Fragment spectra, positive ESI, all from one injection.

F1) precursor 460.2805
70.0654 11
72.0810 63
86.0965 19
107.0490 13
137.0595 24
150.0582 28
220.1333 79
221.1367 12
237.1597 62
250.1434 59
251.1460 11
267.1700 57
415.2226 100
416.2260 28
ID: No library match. Formula: undetermined. Precursor loses C2H7N to 415.2226. By mass alone: 86.0965 C5H12N+, 72.0810 C4H10N+, 70.0654 C4H8N+. Commonly read as 86.0965 (leucine or isoleucine immonium), though other structures fit. Retention 165 s.

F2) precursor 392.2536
70.0654 8 C4H8N+
71.0856 6 C5H11+
72.0810 9 C4H10N+
84.0811 6 C5H10N+
86.0965 100 C5H12N+
87.0997 6
120.0808 30 C8H10N+
149.0233 38 C8H5O3+
166.0866 7 C9H12NO2+
199.1803 33 C11H23N2O+
227.1758 13 C12H23N2O2+
233.1651 12 C14H21N2O+
279.1687 8 C15H23N2O3+
375.2627 8
ID: [M+H]+ of C21H33N3O4; a weak lead is Leu-Ile-Phe, CCC(C)C(NC(=O)C(N)CC(C)C)C(=O)NC(Cc1ccccc1)C(=O)O or something close to it. Likely class: Polypeptides. (p = 0.52). Retention 166 s.

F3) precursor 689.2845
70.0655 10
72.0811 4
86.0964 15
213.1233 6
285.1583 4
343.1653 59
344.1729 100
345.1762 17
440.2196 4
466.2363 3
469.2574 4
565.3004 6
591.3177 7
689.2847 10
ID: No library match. Formula: undetermined. By mass alone: 86.0964 C5H12N+, 70.0655 C4H8N+. Commonly read as 86.0964 (leucine or isoleucine immonium), though other structures fit. Retention 165 s.

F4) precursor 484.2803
70.0654 10 C4H8N+
84.0808 9 C5H10N+
86.0964 12 C5H12N+
101.0710 12 C4H9N2O+
107.0492 13 C7H7O+
110.0713 21 C5H8N3+
114.0913 8 C6H12NO+
156.0767 14 C6H10N3O2+
171.1496 8 C9H19N2O+
206.1175 100 C12H16NO2+
207.1208 10
277.1904 22 C16H25N2O2+
318.2173 78 C18H28N3O2+
336.2278 30 C18H30N3O3+
ID: [M+H]+ of C27H37N3O5; best candidate, uncertain: CC(=O)NCCCCN(CCCNC(=O)CCc1ccc(O)cc1)C(=O)CCc1ccc(O)cc1. (p = 0.64). Retention 168 s.
Possible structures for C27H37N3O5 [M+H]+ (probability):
- CC(=O)NCCCCN(CCCNC(=O)CCc1ccc(O)cc1)C(=O)CCc1ccc(O)cc1 (64%)
- other (36%)

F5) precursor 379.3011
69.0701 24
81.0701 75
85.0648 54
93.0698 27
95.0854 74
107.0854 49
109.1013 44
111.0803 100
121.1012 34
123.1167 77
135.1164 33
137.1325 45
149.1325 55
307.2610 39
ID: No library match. Formula: undetermined. By mass alone: 149.1325 C11H17+, 137.1325 C10H17+, 135.1164 C10H15+, 123.1167 C9H15+, 121.1012 C9H13+, 109.1013 C8H13+, 107.0854 C8H11+, 95.0854 C7H11+, 93.0698 C7H9+, 81.0701 C6H9+, 69.0701 C5H9+. Retention 167 s.

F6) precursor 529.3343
70.0653 30 C4H8N+
72.0811 20 C4H10N+
84.0808 14 C5H10N+
86.0966 41 C5H12N+
107.0492 13 C7H7O+
110.0712 10 C5H8N3+
120.0806 12 C8H10N+
206.1175 100 C12H16NO2+
207.1209 12
277.1906 24 C16H25N2O2+
318.2172 90 C18H28N3O2+
336.2281 26 C18H30N3O3+
484.2795 28 C22H38N5O7+
485.2820 15 C22H39N5O7+•
ID: Tentative composition C24H45N6O7+. The call may need more than this one scan. (p = 0.54). Retention 168 s.

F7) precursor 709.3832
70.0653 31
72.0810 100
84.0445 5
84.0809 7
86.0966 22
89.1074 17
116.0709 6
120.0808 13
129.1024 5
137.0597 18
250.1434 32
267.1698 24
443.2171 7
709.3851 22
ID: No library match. Formula: undetermined. By mass alone: 120.0808 C8H10N+, 116.0709 C5H10NO2+, 89.1074 C4H13N2+, 86.0966 C5H12N+, 84.0809 C5H10N+, 84.0445 C4H6NO+, 72.0810 C4H10N+, 70.0653 C4H8N+. Commonly read as 86.0966 (leucine or isoleucine immonium), 70.0653 (proline immonium), though other structures fit. Retention 165 s.

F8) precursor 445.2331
59.0608 3
72.0811 62 C4H10N+
86.0965 3
120.0810 2
137.0596 48 C8H9O2+
138.0630 3
179.0703 16 C10H11O3+
226.1225 3
249.1598 5 C14H21N2O2+
250.1436 100 C14H20NO3+
251.1468 14
267.1700 73 C14H23N2O3+
268.1731 12
445.2330 23 C24H33N2O6+ precursor
ID: [M+H]+ of C24H32N2O6; best candidate, uncertain: JBIR-94, COc1cc(CCC(=O)NCCCCNC(=O)CCc2ccc(O)c(OC)c2)ccc1O. Likely class: Phenols. (p = 0.70). Retention 168 s.
Possible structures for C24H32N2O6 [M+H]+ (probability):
- JBIR-94, COc1cc(CCC(=O)NCCCCNC(=O)CCc2ccc(O)c(OC)c2)ccc1O (70%)
- other (30%)

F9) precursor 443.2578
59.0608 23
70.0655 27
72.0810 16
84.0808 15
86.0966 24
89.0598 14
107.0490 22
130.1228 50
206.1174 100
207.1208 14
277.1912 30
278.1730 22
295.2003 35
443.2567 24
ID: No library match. Ranked ion formulas (unconfirmed): C22H39N2O5S+ (95% of fragment height); C18H39N2O10+ (96% of fragment height). By mass alone: 89.0598 C4H9O2+, 86.0966 C5H12N+, 84.0808 C5H10N+, 72.0810 C4H10N+, 70.0655 C4H8N+, 59.0608 C2H7N2+. Commonly read as 86.0966 (leucine or isoleucine immonium), 84.0808 (lysine or pipecolate immonium), 70.0655 (proline immonium), though other structures fit. Retention 166 s.

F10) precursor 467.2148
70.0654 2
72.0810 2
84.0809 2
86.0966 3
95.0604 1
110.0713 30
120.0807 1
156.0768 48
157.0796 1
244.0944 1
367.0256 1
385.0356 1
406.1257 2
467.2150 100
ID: Tentative composition C24H32N2NaO6+. This ion alone may not settle the call. Retention 168 s.

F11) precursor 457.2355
70.0654 29 C4H8N+
72.0809 37 C4H10N+
74.0967 100 C4H12N+
84.0810 27 C5H10N+
86.0965 75 C5H12N+
107.0490 34 C7H7O+
120.0806 24 C8H10N+
126.0913 61 C7H12NO+
144.1017 56 C7H14NO2+
206.1174 98 C12H16NO2+
220.1325 27 C13H18NO2+
291.1702 33 C16H23N2O3+
309.1802 39 C16H25N2O4+
457.2390 34
ID: Tentative composition C25H33N2O6+. (p = 0.50). Retention 167 s.
Possible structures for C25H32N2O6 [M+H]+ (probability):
- O=C(O)CCCN(CCCNC(=O)CCc1ccc(O)cc1)C(=O)CCc1ccc(O)cc1 (in silico) (12%)
- other (88%)

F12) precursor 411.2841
70.0655 100 C4H8N+
72.0811 65 C4H10N+
84.0808 21 C5H10N+
86.0964 41 C5H12N+
87.0916 23 C4H11N2+
120.0808 63 C8H10N+
163.0388 17 C9H7O3+
193.0836 19
217.1372 33
219.1500 20 C13H19N2O+
375.2647 29 C22H35N2O3+
393.2256 16
393.2749 38 C22H37N2O4+
411.2845 37 C22H39N2O5+ precursor
ID: Likely formula C22H38N2O5 ([M+H]+, ion C22H39N2O5+). A better scan would help confirm this. (p = 0.73). Retention 166 s.

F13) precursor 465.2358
70.0655 8 C4H8N+
72.0810 5 C4H10N+
74.0600 1 C3H8NO+
81.0701 2 C6H9+
84.0808 4 C5H10N+
86.0965 17 C5H12N+
110.0713 12
116.0705 6 C5H10NO2+
120.0807 9 C8H10N+
129.1021 6 C6H13N2O+
156.0767 14
166.0857 2 C9H12NO2+
361.1423 2 C21H22NaO4+
465.2359 100 C25H34N2NaO5+ precursor
ID: Likely formula C25H34N2O5 ([M+Na]+, ion C25H34N2NaO5+). This ion alone may not settle the call. (p = 0.71). Retention 166 s.

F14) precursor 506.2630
60.0448 3 C2H6NO+
70.0655 6 C4H8N+
72.0811 6 C4H10N+
84.0809 7 C5H10N+
86.0965 17 C5H12N+
110.0711 3 C5H8N3+
116.0705 3 C5H10NO2+
120.0808 14 C8H10N+
121.0843 2
121.1011 1 C9H13+
129.1022 4 C6H13N2O+
166.0863 3 C9H12NO2+
171.1159 1 C13H15+
506.2624 100 C27H37N3NaO5+ precursor
ID: [M+Na]+ of C27H37N3O5; best candidate, uncertain: CC(=O)NCCCCN(CCCNC(=O)CCc1ccc(O)cc1)C(=O)CCc1ccc(O)cc1. This ion alone may not settle the call. (p = 0.60). Retention 167 s.

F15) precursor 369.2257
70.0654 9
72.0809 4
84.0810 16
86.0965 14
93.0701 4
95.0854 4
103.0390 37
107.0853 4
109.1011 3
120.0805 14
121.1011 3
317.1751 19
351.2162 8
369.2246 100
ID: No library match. Formula: undetermined. Precursor loses H2O to 351.2162. By mass alone: 121.1011 C9H13+, 120.0805 C8H10N+, 109.1011 C8H13+, 107.0853 C8H11+, 103.0390 C4H7O3+, 95.0854 C7H11+, 93.0701 C7H9+, 86.0965 C5H12N+, 84.0810 C5H10N+, 72.0809 C4H10N+, 70.0654 C4H8N+. Commonly read as 120.0805 (phenylalanine immonium), 86.0965 (leucine or isoleucine immonium), 84.0810 (lysine or pipecolate immonium), though other structures fit. Retention 167 s.

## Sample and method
Sample origin: Mus musculus
Mass spectrometer: Q Exactive
Preparation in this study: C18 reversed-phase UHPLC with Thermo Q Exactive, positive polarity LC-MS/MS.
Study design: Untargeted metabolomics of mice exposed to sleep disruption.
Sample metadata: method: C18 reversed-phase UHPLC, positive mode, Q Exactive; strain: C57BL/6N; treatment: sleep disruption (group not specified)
Title: ONR MouseStudy
Accession: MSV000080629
